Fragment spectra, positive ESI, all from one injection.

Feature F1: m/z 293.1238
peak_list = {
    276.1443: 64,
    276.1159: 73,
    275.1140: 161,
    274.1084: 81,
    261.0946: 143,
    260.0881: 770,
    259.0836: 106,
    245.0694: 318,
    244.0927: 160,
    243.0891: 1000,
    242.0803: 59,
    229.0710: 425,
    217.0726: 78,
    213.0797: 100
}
Likely formula C13H16N4O4 ([M+H]+, ion C13H17N4O4+). Eluted at 0.5 min.
Fragment ions: 275.1140 C13H15N4O3+ | 259.0836 C12H11N4O3+ | 243.0891 C12H11N4O2+ | 229.0710 C11H9N4O2+ | 217.0726 C10H9N4O2+
Candidates for C13H16N4O4 [M+H]+, with the chance of each: COc1cc(C(O)c2cnc(N)nc2N)cc(O)c1OC (in silico): 7% | COc1cc(C(O)c2cnc(N)nc2N)cc(OC)c1O (in silico): 4% | none of these: 89%

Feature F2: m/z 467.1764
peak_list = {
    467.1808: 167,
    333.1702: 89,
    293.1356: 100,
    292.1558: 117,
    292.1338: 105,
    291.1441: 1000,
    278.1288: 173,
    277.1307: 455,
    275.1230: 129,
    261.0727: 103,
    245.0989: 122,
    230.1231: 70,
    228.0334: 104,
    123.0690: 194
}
Likely formula C20H26N4O9 ([M+H]+, ion C20H27N4O9+). A better scan would help confirm this. Eluted at 1.4 min.
Fragment ions: 467.1808 C20H27N4O9+ precursor | 293.1356 C11H21N2O7+ | 292.1558 C16H22NO4+ | 292.1338 C19H18NO2+ | 278.1288 C17H16N3O+ | 275.1230 C11H19N2O6+ | 261.0727 C9H13N2O7+ | 245.0989 C6H17N2O8+ | 123.0690 C7H9NO+•

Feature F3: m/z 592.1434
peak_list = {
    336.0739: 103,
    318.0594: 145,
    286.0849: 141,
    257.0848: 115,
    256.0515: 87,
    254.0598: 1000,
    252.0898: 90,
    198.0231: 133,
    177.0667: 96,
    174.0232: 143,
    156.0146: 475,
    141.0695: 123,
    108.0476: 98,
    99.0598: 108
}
Tentative composition C22H30N3O14S+. Likely class: Organooxygen compounds. Eluted at 1.3 min.
Fragment ions: 257.0848 C12H17O4S+ | 252.0898 C9H18NO5S+ | 198.0231 C8H8NO3S+ | 177.0667 C9H9N2O2+ | 174.0232 C6H8NO3S+ | 156.0146 C2H6NO7+ | 141.0695 C11H9+ | 108.0476 C3H10NOS+
Candidates for C22H29N3O14S [M+H]+, with the chance of each: Cc1cc(N(C2OC(C(=O)O)C(O)C(OC3OC(CO)C(O)C(O)C3O)C2O)S(=O)(=O)c2ccc(N)cc2)no1 (in silico): 5% | Cc1cc(N(C2OC(C(=O)O)C(OC3OC(CO)C(O)C(O)C3O)C(O)C2O)S(=O)(=O)c2ccc(N)cc2)no1 (in silico): 5% | Cc1cc(N(C2OC(C(=O)OC3OC(CO)C(O)C(O)C3O)C(O)C(O)C2O)S(=O)(=O)c2ccc(N)cc2)no1 (in silico): 4% | none of these: 86%

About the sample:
Source given for the study: animalia
Instrument: maXis
Preparation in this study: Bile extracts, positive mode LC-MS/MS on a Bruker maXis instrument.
Material: bile
Method: positive mode LC-MS/MS, maXis
Data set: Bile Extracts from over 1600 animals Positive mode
